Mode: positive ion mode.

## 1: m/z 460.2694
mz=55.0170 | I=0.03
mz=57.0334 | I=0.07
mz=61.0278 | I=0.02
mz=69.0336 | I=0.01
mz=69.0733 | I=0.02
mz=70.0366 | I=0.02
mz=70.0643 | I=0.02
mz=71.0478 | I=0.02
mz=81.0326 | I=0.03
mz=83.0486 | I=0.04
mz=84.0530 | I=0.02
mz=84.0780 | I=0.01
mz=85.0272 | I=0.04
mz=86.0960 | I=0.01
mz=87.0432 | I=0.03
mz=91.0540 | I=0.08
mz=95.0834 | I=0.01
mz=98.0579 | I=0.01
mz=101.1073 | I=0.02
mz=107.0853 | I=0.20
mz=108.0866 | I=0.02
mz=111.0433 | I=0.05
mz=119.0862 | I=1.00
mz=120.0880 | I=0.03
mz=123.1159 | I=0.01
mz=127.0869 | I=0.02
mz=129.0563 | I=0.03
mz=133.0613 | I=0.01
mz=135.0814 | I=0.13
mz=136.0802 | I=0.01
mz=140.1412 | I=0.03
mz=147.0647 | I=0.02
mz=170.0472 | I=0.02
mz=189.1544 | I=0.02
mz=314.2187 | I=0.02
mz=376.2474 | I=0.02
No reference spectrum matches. No confident formula. Fragments with one fitting formula: 119.0862 C9H11+, 57.0334 C3H5O+. Observed at 2.8 min.

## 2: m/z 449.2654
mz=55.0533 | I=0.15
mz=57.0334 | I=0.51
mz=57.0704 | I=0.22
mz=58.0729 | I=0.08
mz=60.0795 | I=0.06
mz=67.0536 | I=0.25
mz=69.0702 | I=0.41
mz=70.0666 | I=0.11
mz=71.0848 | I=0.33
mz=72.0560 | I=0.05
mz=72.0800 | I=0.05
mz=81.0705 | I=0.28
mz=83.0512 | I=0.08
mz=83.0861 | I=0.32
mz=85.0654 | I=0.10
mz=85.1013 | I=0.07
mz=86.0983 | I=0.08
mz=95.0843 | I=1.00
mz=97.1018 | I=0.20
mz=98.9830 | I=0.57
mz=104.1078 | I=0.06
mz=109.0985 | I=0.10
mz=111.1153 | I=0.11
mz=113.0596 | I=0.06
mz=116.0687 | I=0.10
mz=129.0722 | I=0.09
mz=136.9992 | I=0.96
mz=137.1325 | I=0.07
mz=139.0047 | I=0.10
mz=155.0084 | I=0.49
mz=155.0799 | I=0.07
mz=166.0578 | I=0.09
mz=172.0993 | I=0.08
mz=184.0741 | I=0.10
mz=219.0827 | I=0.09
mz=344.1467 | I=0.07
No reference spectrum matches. No confident formula. Fragments with one fitting formula: 137.1325 C10H17+, 111.1153 C8H15+, 104.1078 C5H14NO+, 97.1018 C7H13+, 85.1013 C6H13+, 83.0861 C6H11+, 81.0705 C6H9+, 72.0800 C4H10N+, 71.0848 C5H11+, 70.0666 C4H8N+, 69.0702 C5H9+, 60.0795 C3H10N+, 57.0704 C4H9+, 57.0334 C3H5O+, 55.0533 C4H7+. Observed at 2.9 min.

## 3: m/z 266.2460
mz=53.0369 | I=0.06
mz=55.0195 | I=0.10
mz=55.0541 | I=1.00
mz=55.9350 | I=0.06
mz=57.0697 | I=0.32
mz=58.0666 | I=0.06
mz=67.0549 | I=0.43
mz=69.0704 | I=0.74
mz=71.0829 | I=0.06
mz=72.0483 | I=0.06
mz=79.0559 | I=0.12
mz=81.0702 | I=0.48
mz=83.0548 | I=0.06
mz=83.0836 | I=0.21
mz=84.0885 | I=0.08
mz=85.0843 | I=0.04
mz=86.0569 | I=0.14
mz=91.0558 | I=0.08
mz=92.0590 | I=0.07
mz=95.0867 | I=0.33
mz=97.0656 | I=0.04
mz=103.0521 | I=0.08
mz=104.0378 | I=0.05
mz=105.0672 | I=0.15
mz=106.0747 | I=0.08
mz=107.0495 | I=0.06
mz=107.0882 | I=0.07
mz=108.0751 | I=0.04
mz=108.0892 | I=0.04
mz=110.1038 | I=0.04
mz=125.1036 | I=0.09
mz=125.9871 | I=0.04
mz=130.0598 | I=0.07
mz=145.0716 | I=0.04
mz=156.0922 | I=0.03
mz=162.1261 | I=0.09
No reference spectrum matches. Ranked ion formulas (unconfirmed): C17H32NO+ (50% of fragment height). Assuming C17H32NO+: fragment formulas: 107.0495 C7H7O+, 97.0656 C6H9O+, 95.0867 C7H11+, 81.0702 C6H9+, 69.0704 C5H9+, 67.0549 C5H7+, 57.0697 C4H9+, 55.0541 C4H7+. Observed at 3.0 min.

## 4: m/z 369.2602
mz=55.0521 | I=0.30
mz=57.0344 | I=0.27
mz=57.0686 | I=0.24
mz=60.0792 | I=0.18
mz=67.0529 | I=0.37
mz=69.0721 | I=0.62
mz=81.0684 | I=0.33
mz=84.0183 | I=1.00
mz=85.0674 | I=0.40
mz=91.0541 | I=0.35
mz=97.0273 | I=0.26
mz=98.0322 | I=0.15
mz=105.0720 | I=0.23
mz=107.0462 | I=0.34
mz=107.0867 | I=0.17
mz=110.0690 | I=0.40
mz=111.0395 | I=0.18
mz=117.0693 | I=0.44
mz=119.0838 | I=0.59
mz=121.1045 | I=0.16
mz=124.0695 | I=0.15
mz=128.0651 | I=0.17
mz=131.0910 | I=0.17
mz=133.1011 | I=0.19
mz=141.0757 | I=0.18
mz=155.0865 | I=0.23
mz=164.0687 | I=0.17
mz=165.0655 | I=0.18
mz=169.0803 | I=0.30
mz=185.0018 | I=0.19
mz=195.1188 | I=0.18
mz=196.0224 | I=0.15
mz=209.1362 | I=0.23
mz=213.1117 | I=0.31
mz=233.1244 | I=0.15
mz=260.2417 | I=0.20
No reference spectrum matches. No confident formula. Fragments with one fitting formula: 141.0757 C5H9N4O+, 133.1011 C10H13+, 107.0867 C8H11+, 91.0541 C7H7+, 60.0792 C3H10N+, 57.0686 C4H9+, 57.0344 C3H5O+. Possible markers: 91.0541 (benzyl or tropylium). Observed at 3.0 min.

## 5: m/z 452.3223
mz=55.0549 | I=0.21 | label=C4H7+
mz=57.0703 | I=0.36 | label=C4H9+
mz=65.0426 | I=0.01
mz=67.0553 | I=0.02
mz=72.0932 | I=0.02
mz=73.0653 | I=0.06 | label=C4H9O+
mz=83.0495 | I=0.11 | label=C5H7O+
mz=83.0855 | I=0.04
mz=87.0452 | I=0.04 | label=C4H7O2+
mz=89.0226 | I=0.02
mz=89.0606 | I=1.00 | label=C4H9O2+
mz=90.0618 | I=0.06
mz=98.9819 | I=0.02
mz=99.0439 | I=0.01
mz=101.0636 | I=0.01
mz=101.0965 | I=0.18 | label=C6H13O+
mz=102.0990 | I=0.03
mz=104.1085 | I=0.05
mz=105.0704 | I=0.03
mz=107.0705 | I=0.09 | label=C4H11O3+
mz=108.0741 | I=0.02
mz=111.0453 | I=0.19 | label=C6H7O2+
mz=113.0583 | I=0.03
mz=124.9997 | I=0.04
mz=127.0760 | I=0.02
mz=129.0568 | I=0.02
mz=145.1225 | I=0.10 | label=C8H17O2+
mz=155.0711 | I=0.63 | label=C8H11O3+
mz=156.0729 | I=0.10
mz=157.0880 | I=0.08
mz=158.0945 | I=0.02
mz=163.1345 | I=0.03
mz=173.0821 | I=0.07 | label=C8H13O4+
mz=174.0877 | I=0.02
mz=184.0699 | I=0.02
mz=255.1540 | I=0.01
[M+NH4]+ of C22H42O8; best candidate, uncertain: Bis[2-(2-butoxyethoxy)ethyl] hexandioate, CCCCOCCOCCOC(=O)CCCCC(=O)OCCOCCOCCCC. Observed at 3.3 min.
Structure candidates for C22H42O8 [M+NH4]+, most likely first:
Bis[2-(2-butoxyethoxy)ethyl] hexandioate, CCCCOCCOCCOC(=O)CCCCC(=O)OCCOCCOCCCC, p=68%
bis[2-(2-butoxyethoxy)ethyl] 2-propylpropanedioate, CCCCOCCOCCOC(=O)C(CCC)C(=O)OCCOCCOCCCC, p=3%
something else, p=29%

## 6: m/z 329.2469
mz=55.0544 | I=0.75 | label=C4H7+
mz=57.0706 | I=0.34 | label=C4H9+
mz=59.0490 | I=0.25 | label=C3H7O+
mz=67.0549 | I=0.66 | label=C5H7+
mz=69.0707 | I=0.39 | label=C5H9+
mz=77.0381 | I=0.27 | label=C6H5+
mz=79.0534 | I=0.69 | label=C6H7+
mz=81.0691 | I=0.82 | label=C6H9+
mz=91.0543 | I=0.99 | label=C7H7+
mz=92.0583 | I=0.16
mz=93.0683 | I=1.00 | label=C7H9+
mz=95.0553 | I=0.13
mz=95.0833 | I=0.42
mz=102.0528 | I=0.13
mz=105.0698 | I=0.45 | label=C8H9+
mz=106.0749 | I=0.33
mz=107.0844 | I=0.23 | label=C8H11+
mz=117.0698 | I=0.71 | label=C9H9+
mz=119.0836 | I=0.58
mz=121.0985 | I=0.50
mz=129.0692 | I=0.52 | label=C10H9+
mz=130.0710 | I=0.18
mz=131.0849 | I=1.00 | label=C10H11+
mz=133.0993 | I=0.29
mz=134.1039 | I=0.24
mz=139.0218 | I=0.12
mz=143.0833 | I=0.49
mz=144.0907 | I=0.27
mz=145.1037 | I=0.39
mz=147.0561 | I=0.13
mz=159.0407 | I=0.13
mz=159.1152 | I=0.17 | label=C12H15+
mz=160.1185 | I=0.11
mz=161.1276 | I=0.12
mz=171.1132 | I=0.18
mz=185.1336 | I=0.12 | label=C14H17+
Likely formula C22H32O2 ([M+H]+, ion C22H33O2+). Observed at 3.4 min.

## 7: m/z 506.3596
mz=55.0532 | I=0.04
mz=60.0800 | I=0.17 | label=C3H10N+
mz=67.0529 | I=0.06 | label=C5H7+
mz=68.0535 | I=0.01
mz=69.0711 | I=0.02
mz=71.0733 | I=0.02
mz=81.0705 | I=0.04 | label=C6H9+
mz=83.0070 | I=0.01
mz=86.0960 | I=0.38 | label=C5H12N+
mz=87.0991 | I=0.05
mz=95.0827 | I=0.03
mz=99.0798 | I=0.02
mz=104.1057 | I=1.00 | label=C5H14NO+
mz=105.1089 | I=0.07
mz=106.1162 | I=0.01
mz=124.9983 | I=0.21 | label=C2H6O4P+
mz=126.0028 | I=0.02
mz=132.1064 | I=0.02
mz=133.1001 | I=0.01
mz=135.1122 | I=0.01
mz=140.1440 | I=0.02
mz=166.0609 | I=0.11
mz=184.0726 | I=0.20 | label=C5H15NO4P+
mz=185.0770 | I=0.04
mz=213.0324 | I=0.01
mz=243.1370 | I=0.01
mz=264.7144 | I=0.01
mz=336.3233 | I=0.04 | label=C22H42NO+
mz=363.2365 | I=0.01
Probably LPC O-18:2, C26H52NO6P, as [M+H]+. Observed at 3.5 min.

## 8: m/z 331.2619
mz=53.0383 | I=0.22 | label=C4H5+
mz=55.0548 | I=0.58 | label=C4H7+
mz=57.0716 | I=0.17
mz=58.0663 | I=0.08
mz=65.0370 | I=0.09
mz=67.0539 | I=0.68 | label=C5H7+
mz=69.0704 | I=0.34 | label=C5H9+
mz=70.0710 | I=0.15
mz=72.0692 | I=0.11
mz=77.0369 | I=0.14
mz=79.0547 | I=0.24 | label=C6H7+
mz=81.0329 | I=0.27 | label=C5H5O+
mz=81.0698 | I=0.46 | label=C6H9+
mz=83.0840 | I=0.07 | label=C6H11+
mz=91.0544 | I=1.00 | label=C7H7+
mz=92.0603 | I=0.10
mz=93.0701 | I=0.42 | label=C7H9+
mz=95.0867 | I=0.22 | label=C7H11+
mz=105.0694 | I=0.55 | label=C8H9+
mz=106.0738 | I=0.27
mz=107.0841 | I=0.15 | label=C8H11+
mz=109.1030 | I=0.12
mz=117.0703 | I=0.31 | label=C9H9+
mz=118.0765 | I=0.10
mz=119.0855 | I=0.35 | label=C9H11+
mz=121.1036 | I=0.07
mz=122.0680 | I=0.11
mz=129.0678 | I=0.08
mz=131.0842 | I=0.13 | label=C10H11+
mz=133.1018 | I=0.24 | label=C10H13+
mz=136.0789 | I=0.08
mz=137.0968 | I=0.11 | label=C9H13O+
mz=143.0854 | I=0.08 | label=C11H11+
mz=145.1029 | I=0.13
mz=159.1164 | I=0.10 | label=C12H15+
mz=161.1294 | I=0.08
Likely formula C22H34O2 ([M+H]+, ion C22H35O2+). Observed at 3.6 min.

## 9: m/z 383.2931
mz=55.0545 | I=0.32 | label=C4H7+
mz=56.0594 | I=0.02
mz=69.0689 | I=0.13 | label=C5H9+
mz=81.0689 | I=0.05 | label=C6H9+
mz=91.0501 | I=0.02
mz=95.0859 | I=0.07 | label=C7H11+
mz=97.1019 | I=0.07 | label=C7H13+
mz=105.0707 | I=0.04 | label=C8H9+
mz=107.0864 | I=0.02
mz=121.1015 | I=0.03
mz=127.0485 | I=0.02
mz=135.0772 | I=0.02
mz=143.0865 | I=0.02
mz=145.1016 | I=0.10 | label=C11H13+
mz=146.1098 | I=0.04
mz=149.0949 | I=0.06 | label=C10H13O+
mz=158.0708 | I=0.08
mz=161.0960 | I=0.03
mz=162.1027 | I=0.03
mz=171.0793 | I=0.03
mz=172.0875 | I=0.02
mz=173.0969 | I=1.00 | label=C12H13O+
mz=174.0998 | I=0.13
mz=175.1154 | I=0.10
mz=176.1112 | I=0.02
mz=187.1104 | I=0.04
mz=189.0889 | I=0.04
mz=191.1066 | I=0.22 | label=C12H15O2+
mz=192.1079 | I=0.05
mz=213.1285 | I=0.02
mz=215.1418 | I=0.03
mz=221.1304 | I=0.03
mz=227.1424 | I=0.03
mz=241.1631 | I=0.02
mz=253.1576 | I=0.03
mz=265.2004 | I=0.03
Likely formula C26H38O2 ([M+H]+, ion C26H39O2+). Observed at 4.0 min.
Structure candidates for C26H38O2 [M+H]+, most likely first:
CC(C)C=CC(C)C1CCC2C3=C(CCC21C)C1(C)CCC(O)CC1=CC3=O (in silico), p=18%
something else, p=82%

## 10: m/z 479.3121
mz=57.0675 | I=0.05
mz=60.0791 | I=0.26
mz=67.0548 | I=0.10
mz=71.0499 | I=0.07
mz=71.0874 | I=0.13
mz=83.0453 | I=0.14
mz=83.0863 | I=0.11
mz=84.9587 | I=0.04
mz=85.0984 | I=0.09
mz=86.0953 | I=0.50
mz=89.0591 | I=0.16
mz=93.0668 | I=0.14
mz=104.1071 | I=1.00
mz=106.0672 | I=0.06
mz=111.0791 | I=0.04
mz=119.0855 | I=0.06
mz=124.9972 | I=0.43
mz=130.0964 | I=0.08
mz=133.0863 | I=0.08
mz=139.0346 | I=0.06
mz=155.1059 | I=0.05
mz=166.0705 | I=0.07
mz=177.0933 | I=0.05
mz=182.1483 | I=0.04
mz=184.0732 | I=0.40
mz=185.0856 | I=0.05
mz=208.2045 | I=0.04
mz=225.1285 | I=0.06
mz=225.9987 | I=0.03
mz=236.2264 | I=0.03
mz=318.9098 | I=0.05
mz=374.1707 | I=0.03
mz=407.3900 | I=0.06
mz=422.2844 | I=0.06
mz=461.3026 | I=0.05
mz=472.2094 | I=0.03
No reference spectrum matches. Ranked ion formulas (unconfirmed): C26H43N2O6+ (71% of fragment height). Fragments with one fitting formula: 130.0964 C5H12N3O+, 119.0855 C9H11+, 104.1071 C5H14NO+, 89.0591 C4H9O2+, 86.0953 C5H12N+, 83.0863 C6H11+, 67.0548 C5H7+. Possible markers: 104.1071 (choline), 89.0591 (polyethylene glycol unit). Observed at 4.1 min.

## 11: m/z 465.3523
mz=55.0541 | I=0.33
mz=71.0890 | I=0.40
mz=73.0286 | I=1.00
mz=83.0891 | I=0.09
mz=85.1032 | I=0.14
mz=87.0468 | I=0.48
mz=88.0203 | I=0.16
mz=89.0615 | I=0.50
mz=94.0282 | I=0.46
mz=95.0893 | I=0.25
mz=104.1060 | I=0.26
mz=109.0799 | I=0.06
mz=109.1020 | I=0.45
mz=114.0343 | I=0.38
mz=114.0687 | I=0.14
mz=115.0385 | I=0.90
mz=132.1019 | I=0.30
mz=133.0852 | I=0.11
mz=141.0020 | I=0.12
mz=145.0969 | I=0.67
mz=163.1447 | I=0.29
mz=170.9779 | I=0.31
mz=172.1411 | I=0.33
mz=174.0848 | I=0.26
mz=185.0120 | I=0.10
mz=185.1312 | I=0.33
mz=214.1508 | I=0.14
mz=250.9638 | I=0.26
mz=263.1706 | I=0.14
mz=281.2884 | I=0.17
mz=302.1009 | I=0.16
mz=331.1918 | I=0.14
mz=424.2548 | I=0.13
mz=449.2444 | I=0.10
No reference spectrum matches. No confident formula. Fragments with one fitting formula: 109.1020 C8H13+, 104.1060 C5H14NO+, 73.0286 C3H5O2+, 55.0541 C4H7+. Possible markers: 104.1060 (choline). Observed at 4.1 min.

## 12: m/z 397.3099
mz=55.0210 | I=0.02
mz=55.0547 | I=0.12 | label=C4H7+
mz=57.0693 | I=0.04 | label=C4H9+
mz=67.0544 | I=0.07 | label=C5H7+
mz=69.0699 | I=0.38 | label=C5H9+
mz=70.0748 | I=0.02
mz=81.0704 | I=0.06 | label=C6H9+
mz=93.0718 | I=0.03
mz=95.0839 | I=0.05 | label=C7H11+
mz=105.0698 | I=0.05 | label=C8H9+
mz=107.0900 | I=0.04
mz=115.0529 | I=0.02
mz=117.0695 | I=0.03
mz=121.1022 | I=0.02
mz=131.0910 | I=0.02
mz=142.0714 | I=0.02
mz=145.0638 | I=0.03
mz=145.0999 | I=0.05 | label=C11H13+
mz=147.0780 | I=0.03
mz=147.1158 | I=0.02
mz=149.0941 | I=0.02
mz=158.0699 | I=0.06
mz=159.0779 | I=0.02
mz=160.0842 | I=0.03
mz=161.0970 | I=0.02
mz=173.0964 | I=1.00 | label=C12H13O+
mz=174.1020 | I=0.08
mz=175.1116 | I=0.09 | label=C12H15O+
mz=177.0896 | I=0.02
mz=177.1253 | I=0.02
mz=191.1065 | I=0.30 | label=C12H15O2+
mz=192.1068 | I=0.02
mz=193.0948 | I=0.02
mz=227.1368 | I=0.02
mz=240.1468 | I=0.02
mz=267.1735 | I=0.02
Likely formula C27H40O2 ([M+H]+, ion C27H41O2+). Class: Steroids and steroid derivatives. Observed at 4.1 min.
Structure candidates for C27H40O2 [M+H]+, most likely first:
CC(C)=CCCC(C)C1CCC2C3=C(CCC21C)C1(C)CCC(O)CC1=CC3=O (in silico), p=13%
something else, p=87%

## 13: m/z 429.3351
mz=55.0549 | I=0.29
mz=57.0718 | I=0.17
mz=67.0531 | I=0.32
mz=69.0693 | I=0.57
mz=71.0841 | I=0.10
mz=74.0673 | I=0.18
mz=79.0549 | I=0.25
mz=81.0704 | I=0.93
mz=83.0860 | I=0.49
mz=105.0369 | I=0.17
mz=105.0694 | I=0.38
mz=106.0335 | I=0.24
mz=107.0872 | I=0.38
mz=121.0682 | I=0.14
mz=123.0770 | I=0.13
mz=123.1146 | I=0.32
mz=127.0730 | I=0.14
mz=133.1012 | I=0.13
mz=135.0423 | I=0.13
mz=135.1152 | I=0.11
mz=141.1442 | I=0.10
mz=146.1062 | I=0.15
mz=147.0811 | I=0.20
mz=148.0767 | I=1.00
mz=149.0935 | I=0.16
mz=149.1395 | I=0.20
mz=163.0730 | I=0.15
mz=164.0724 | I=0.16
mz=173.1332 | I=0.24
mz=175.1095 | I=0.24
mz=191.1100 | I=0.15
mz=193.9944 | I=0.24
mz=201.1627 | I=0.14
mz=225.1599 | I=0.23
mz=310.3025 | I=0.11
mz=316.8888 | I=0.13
The ion is C28H45O3+. Some main peaks are unassigned, so the spectrum may be mixed. Observed at 4.4 min.

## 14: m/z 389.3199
mz=55.0543 | I=1.00 | label=C4H7+
mz=57.0689 | I=0.10 | label=C4H9+
mz=69.0708 | I=0.42 | label=C5H9+
mz=71.0851 | I=0.16 | label=C5H11+
mz=81.0687 | I=0.10 | label=C6H9+
mz=83.0857 | I=0.90 | label=C6H11+
mz=84.0917 | I=0.07
mz=95.0842 | I=0.14 | label=C7H11+
mz=97.1005 | I=0.07 | label=C7H13+
mz=105.0678 | I=0.06
mz=107.0856 | I=0.10 | label=C8H11+
mz=109.0983 | I=0.07
mz=143.0869 | I=0.06 | label=C11H11+
mz=155.0843 | I=0.08 | label=C12H11+
mz=157.1033 | I=0.20
mz=180.0928 | I=0.08
mz=181.0999 | I=0.06 | label=C14H13+
mz=183.1192 | I=0.06
mz=193.1023 | I=0.13 | label=C15H13+
mz=194.1087 | I=0.10
mz=195.1147 | I=0.20 | label=C15H15+
mz=196.1297 | I=0.08
mz=197.1330 | I=0.06 | label=C15H17+
mz=206.1114 | I=0.07
mz=207.1190 | I=0.08
mz=208.1216 | I=0.13
mz=209.1288 | I=0.16
mz=211.1482 | I=0.06 | label=C16H19+
mz=221.1315 | I=0.07 | label=C17H17+
mz=222.1369 | I=0.06
mz=223.1500 | I=0.17
mz=234.1381 | I=0.09
mz=235.1476 | I=0.24 | label=C18H19+
mz=236.1496 | I=0.09
mz=249.1650 | I=0.17 | label=C19H21+
mz=250.1715 | I=0.06
Ion formula probably C29H41+. Observed at 4.4 min.

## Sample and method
Species named by the depositors: Marine sponges, algae and tunicates
Study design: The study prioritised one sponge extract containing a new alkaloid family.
Sample metadata: method: UPLC-QTOF MS/MS, Agilent 6545; extract: n-BuOH partition of EtOH extract; material: marine sponge n-BuOH extract
Study: Marine Specimens Lab
MassIVE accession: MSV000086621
